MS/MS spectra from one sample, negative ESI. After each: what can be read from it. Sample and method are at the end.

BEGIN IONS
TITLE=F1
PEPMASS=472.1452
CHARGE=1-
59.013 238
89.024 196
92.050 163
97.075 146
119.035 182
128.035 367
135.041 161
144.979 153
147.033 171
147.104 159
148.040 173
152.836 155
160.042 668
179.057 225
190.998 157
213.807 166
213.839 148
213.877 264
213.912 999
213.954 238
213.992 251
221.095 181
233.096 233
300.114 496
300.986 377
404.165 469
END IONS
Ion formula C20H26NO12-; adduct and structure open. A better scan would help confirm this. The spectrum may be mixed. It comes off at 4.9 min. Collision energy 40.

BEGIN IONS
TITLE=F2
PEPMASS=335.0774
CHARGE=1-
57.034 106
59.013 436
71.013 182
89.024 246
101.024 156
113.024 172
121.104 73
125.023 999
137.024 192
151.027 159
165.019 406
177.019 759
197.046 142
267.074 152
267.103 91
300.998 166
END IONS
Best ion formula, uncertain: C16H15O8-. The spectrum may be mixed. It comes off at 4.9 min. Collision energy 40.
Peak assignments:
m/z 177.019 C9H5O4-
m/z 165.019 C8H5O4-
m/z 137.024 C7H5O3-
m/z 125.023 C6H5O3-
m/z 113.024 C5H5O3-
m/z 101.024 C4H5O3-
m/z 89.024 C3H5O3-
m/z 71.013 C3H3O2-
m/z 59.013 C2H3O2-
m/z 57.034 C3H5O-

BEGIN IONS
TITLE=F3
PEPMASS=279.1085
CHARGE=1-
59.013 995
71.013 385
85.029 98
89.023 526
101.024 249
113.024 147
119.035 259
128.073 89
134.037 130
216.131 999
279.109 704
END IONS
Not annotated. The spectrum may be mixed. It comes off at 4.9 min. Collision energy 40.

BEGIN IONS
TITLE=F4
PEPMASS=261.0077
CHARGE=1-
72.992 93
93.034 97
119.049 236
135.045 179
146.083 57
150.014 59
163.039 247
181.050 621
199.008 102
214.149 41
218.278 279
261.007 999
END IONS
Mass differences fit SO3 to 181.050. It comes off at 4.9 min. Collision energy 40.

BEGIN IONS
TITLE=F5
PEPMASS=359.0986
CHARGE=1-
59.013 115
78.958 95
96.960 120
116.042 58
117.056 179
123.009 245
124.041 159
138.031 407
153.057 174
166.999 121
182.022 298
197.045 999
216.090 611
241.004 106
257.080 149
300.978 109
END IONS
Ion formula C15H19O10-; adduct and structure open. A better scan would help confirm this. The spectrum may be mixed. It comes off at 4.9 min. Collision energy 40.

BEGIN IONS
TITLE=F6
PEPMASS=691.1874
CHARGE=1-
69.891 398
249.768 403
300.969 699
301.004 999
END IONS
Best ion formula, uncertain: C26H40ClO19-. This ion alone may not settle the call. It comes off at 4.9 min. Collision energy 40.

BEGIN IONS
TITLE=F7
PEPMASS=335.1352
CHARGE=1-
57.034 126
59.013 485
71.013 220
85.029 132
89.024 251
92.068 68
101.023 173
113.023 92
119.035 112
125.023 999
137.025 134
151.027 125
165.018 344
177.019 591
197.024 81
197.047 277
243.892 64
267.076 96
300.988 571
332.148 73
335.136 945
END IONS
Unassigned. The spectrum may be mixed. It comes off at 4.9 min. Collision energy 40.

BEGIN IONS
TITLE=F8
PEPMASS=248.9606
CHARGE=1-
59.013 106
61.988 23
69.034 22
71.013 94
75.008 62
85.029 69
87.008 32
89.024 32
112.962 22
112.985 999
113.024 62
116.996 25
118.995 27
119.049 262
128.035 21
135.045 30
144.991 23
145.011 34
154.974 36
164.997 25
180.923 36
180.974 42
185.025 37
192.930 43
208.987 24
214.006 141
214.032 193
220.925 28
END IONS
Probably not a sample metabolite as such: salt cluster ion, C4H4O8Na3-. A better scan would help confirm this. The spectrum may be mixed. It comes off at 4.9 min. Collision energy 40.

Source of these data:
Species: Triticum aestivum
Mass spectrometer: Thermo Q Exactive HF-X Orbitrap
Extract: 80% methanol
Method: negative polarity, C18
Strain: Zhengmai 7698
Material: grain
Sample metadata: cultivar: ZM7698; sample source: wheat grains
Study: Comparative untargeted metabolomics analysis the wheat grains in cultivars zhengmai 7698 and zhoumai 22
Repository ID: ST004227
